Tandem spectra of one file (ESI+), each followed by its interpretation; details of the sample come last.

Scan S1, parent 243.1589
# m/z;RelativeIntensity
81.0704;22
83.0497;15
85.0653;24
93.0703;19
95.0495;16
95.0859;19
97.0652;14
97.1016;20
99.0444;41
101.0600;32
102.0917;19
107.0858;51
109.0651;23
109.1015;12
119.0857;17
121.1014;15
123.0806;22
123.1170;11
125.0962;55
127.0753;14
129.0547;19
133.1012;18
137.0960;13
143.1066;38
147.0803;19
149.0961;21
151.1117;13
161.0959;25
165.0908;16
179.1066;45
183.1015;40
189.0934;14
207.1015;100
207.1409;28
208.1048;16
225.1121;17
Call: C13H23O4+; most likely C13H22O4 as [M+H]+. No structure assigned. Estimated probability 0.90. Retention 2.4 min.
Peak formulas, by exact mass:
  81.0704 C6H9+
  83.0497 C5H7O+
  85.0653 C5H9O+
  93.0703 C7H9+
  95.0495 C6H7O+
  95.0859 C7H11+
  97.0652 C6H9O+
  97.1016 C7H13+
  99.0444 C5H7O2+
  101.0600 C5H9O2+
  107.0858 C8H11+
  109.0651 C7H9O+
  109.1015 C8H13+
  119.0857 C9H11+
  121.1014 C9H13+
  123.1170 C9H15+
  127.0753 C7H11O2+
  129.0547 C6H9O3+
  133.1012 C10H13+
  137.0960 C9H13O+
  143.1066 C8H15O2+
  147.0803 C10H11O+ (C3H12O3 lost)
  149.0961 C10H13O+ (C3H10O3 lost)
  151.1117 C10H15O+ (C3H8O3 lost)
  161.0959 C11H13O+ (C2H10O3 lost)
  165.0908 C10H13O2+ (C3H10O2 lost)
  179.1066 C11H15O2+ (C2H8O2 lost)
  183.1015 C10H15O3+ (C3H8O lost)

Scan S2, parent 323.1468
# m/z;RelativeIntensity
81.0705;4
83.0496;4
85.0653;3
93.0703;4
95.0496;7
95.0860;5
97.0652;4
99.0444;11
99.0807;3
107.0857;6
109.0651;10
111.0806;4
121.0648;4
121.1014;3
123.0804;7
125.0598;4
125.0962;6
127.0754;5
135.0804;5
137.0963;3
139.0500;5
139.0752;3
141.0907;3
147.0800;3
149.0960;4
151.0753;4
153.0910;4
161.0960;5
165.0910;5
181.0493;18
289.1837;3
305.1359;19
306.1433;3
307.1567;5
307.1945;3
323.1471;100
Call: C15H24NaO6+; most likely C15H24O6 as [M+Na]+. No structure assigned. Estimated probability 0.85. Retention 2.5 min.
Peak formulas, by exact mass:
  81.0705 C6H9+
  83.0496 C5H7O+
  85.0653 C5H9O+
  93.0703 C7H9+
  95.0496 C6H7O+
  95.0860 C7H11+
  97.0652 C6H9O+
  99.0444 C5H7O2+
  99.0807 C6H11O+
  107.0857 C8H11+
  109.0651 C7H9O+
  111.0806 C7H11O+
  121.0648 C8H9O+
  121.1014 C9H13+
  125.0598 C7H9O2+
  127.0754 C7H11O2+
  137.0963 C9H13O+
  139.0752 C8H11O2+
  141.0907 C8H13O2+
  147.0800 C10H11O+
  149.0960 C10H13O+
  151.0753 C9H11O2+
  153.0910 C9H13O2+
  161.0960 C11H13O+
  165.0910 C10H13O2+
  181.0493 C9H9O4+
  305.1359 C15H22NaO5+ (H2O lost)
  306.1433 C15H23NaO5+•
  323.1471 precursor

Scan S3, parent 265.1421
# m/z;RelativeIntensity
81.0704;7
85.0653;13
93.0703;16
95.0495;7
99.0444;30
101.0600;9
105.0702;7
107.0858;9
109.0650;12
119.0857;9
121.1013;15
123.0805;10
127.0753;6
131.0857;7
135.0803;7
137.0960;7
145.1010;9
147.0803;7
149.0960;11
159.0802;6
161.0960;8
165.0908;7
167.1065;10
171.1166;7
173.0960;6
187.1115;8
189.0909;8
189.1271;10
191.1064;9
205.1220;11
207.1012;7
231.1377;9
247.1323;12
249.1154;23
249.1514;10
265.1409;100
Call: Precursor loses H2O to 247.1323, C2H4O2 to 205.1220. Small ions: 171.1166 C13H15+, 149.0960 C10H13O+, 145.1010 C11H13+, 137.0960 C9H13O+, 131.0857 C10H11+, 127.0753 C7H11O2+, 121.1013 C9H13+, 119.0857 C9H11+, 109.0650 C7H9O+, 107.0858 C8H11+, 105.0702 C8H9+, 101.0600 C5H9O2+, 99.0444 C5H7O2+, 95.0495 C6H7O+, 93.0703 C7H9+, 85.0653 C5H9O+, 81.0704 C6H9+. No confident formula. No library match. Retention 2.4 min.

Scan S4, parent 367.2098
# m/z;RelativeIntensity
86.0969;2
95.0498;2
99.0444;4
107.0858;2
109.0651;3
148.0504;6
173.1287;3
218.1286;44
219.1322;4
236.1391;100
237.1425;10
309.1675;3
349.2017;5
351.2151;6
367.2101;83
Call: C18H32NaO6+; most likely C18H32O6 as [M+Na]+. No structure assigned. This scan alone may not settle the call. Estimated probability 0.84. Retention 2.5 min.
Chance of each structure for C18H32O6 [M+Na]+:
  0.12 delta14-9-PhytoF, CCC(O)C=CC(O)C1CC(O)C(CCCCCCCC(=O)O)O1
  0.05 delta10-13-PhytoF, CCC1OC(C(O)C=CC(O)CCCCCCCC(=O)O)CC1O
  0.05 delta14-10-PhytoF, CCC(O)C=CC1OC(C(O)CCCCCCCC(=O)O)CC1O
  0.05 FA 18:2+4O, CCC(O)C1CC(O)C(C=CC(O)CCCCCCCC(=O)O)O1
  0.04 CCC(O)C1CC(O)C(CC=CCC(O)CCCCCC(=O)O)O1
  0.69 other
Peak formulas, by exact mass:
  99.0444 C5H7O2+
  367.2101 precursor

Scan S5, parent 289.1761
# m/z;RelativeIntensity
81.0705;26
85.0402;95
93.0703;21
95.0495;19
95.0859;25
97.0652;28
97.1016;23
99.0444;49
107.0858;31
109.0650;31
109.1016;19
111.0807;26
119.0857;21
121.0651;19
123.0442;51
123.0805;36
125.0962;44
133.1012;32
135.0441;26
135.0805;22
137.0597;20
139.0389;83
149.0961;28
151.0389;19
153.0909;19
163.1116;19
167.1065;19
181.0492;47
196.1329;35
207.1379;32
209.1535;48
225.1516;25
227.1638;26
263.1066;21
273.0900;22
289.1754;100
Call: C13H25N2O5+; most likely C13H24N2O5 as [M+H]+. No structure assigned. This scan alone may not settle the call. Estimated probability 0.86. Retention 2.5 min.
Chance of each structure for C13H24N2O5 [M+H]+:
  0.11 5-amino-2-(3-hydroxyoctanoylamino)-5-oxopentanoic acid, CCCCCC(O)CC(=O)NC(CCC(N)=O)C(=O)O (in silico)
  0.89 other
Peak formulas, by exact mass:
  81.0705 C6H9+
  85.0402 C3H5N2O+
  93.0703 C7H9+
  95.0495 C6H7O+
  95.0859 C7H11+
  97.0652 C6H9O+
  97.1016 C7H13+
  99.0444 C5H7O2+
  107.0858 C8H11+
  109.0650 C7H9O+
  109.1016 C8H13+
  111.0807 C7H11O+
  119.0857 C9H11+
  121.0651 C8H9O+
  123.0442 C7H7O2+
  133.1012 C10H13+
  135.0441 C8H7O2+
  137.0597 C8H9O2+
  139.0389 C7H7O3+
  149.0961 C10H13O+
  151.0389 C8H7O3+
  153.0909 C9H13O2+
  163.1116 C11H15O+
  167.1065 C10H15O2+
  196.1329 C11H18NO2+ (C2H7NO3 lost)
  289.1754 precursor

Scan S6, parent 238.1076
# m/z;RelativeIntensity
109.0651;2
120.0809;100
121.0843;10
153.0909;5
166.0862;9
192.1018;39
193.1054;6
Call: Tentatively N-lactoyl-phenylalanine, CC(O)C(=O)NC(Cc1ccccc1)C(=O)O (C12H15NO4, [M+H]+). Class: Carboxylic acids and derivatives. Estimated probability 0.59. Retention 2.5 min.
Chance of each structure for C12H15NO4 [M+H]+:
  0.59 N-lactoyl-phenylalanine, CC(O)C(=O)NC(Cc1ccccc1)C(=O)O
  0.07 3-hydroxypropionyl phenylalanine, O=C(CCO)NC(Cc1ccccc1)C(=O)O
  0.34 other
Peak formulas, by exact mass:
  120.0809 C8H10N+
  153.0909 C9H13O2+ (C3H3NO2 lost)
  166.0862 C9H12NO2+ (C3H4O2 lost)
  192.1018 C11H14NO2+ (CH2O2 lost)

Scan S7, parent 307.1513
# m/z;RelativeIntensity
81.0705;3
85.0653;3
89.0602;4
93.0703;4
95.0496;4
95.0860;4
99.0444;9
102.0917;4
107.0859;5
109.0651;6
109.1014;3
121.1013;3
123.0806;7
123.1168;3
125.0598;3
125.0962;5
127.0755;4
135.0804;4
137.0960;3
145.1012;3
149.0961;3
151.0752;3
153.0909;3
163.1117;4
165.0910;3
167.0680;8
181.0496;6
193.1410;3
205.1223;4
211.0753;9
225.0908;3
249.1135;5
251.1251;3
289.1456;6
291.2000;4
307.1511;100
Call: C15H24NaO5+; most likely C15H24O5 as [M+Na]+. No structure assigned. Estimated probability 0.84. Retention 2.5 min.
Peak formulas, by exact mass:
  81.0705 C6H9+
  85.0653 C5H9O+
  89.0602 C4H9O2+
  93.0703 C7H9+
  95.0496 C6H7O+
  95.0860 C7H11+
  99.0444 C5H7O2+
  107.0859 C8H11+
  109.0651 C7H9O+
  109.1014 C8H13+
  121.1013 C9H13+
  123.1168 C9H15+
  125.0598 C7H9O2+
  127.0755 C7H11O2+
  137.0960 C9H13O+
  145.1012 C11H13+
  149.0961 C10H13O+
  151.0752 C9H11O2+
  153.0909 C9H13O2+
  163.1117 C11H15O+
  165.0910 C10H13O2+
  167.0680 C7H12NaO3+
  181.0496 C9H9O4+
  205.1223 C13H17O2+
  251.1251 C12H20NaO4+ (C3H4O lost)
  307.1511 precursor

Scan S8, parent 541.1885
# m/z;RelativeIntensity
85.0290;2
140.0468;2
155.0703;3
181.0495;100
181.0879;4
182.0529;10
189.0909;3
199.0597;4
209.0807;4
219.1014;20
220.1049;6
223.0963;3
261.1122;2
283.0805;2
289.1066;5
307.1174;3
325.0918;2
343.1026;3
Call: C23H34NaO13+; most likely C23H34O13 as [M+Na]+. No structure assigned. This scan alone may not settle the call. Estimated probability 0.84. Retention 2.5 min.
Peak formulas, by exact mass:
  181.0495 C9H9O4+
  219.1014 C13H15O3+
  289.1066 C16H17O5+

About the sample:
Listed for the study as a whole: Homo sapiens, environmental samples
Acquired on: Orbitrap (Q-Exactive)
Preparation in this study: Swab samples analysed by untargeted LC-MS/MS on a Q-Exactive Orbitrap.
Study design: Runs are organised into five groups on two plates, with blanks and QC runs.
Material: swab
MassIVE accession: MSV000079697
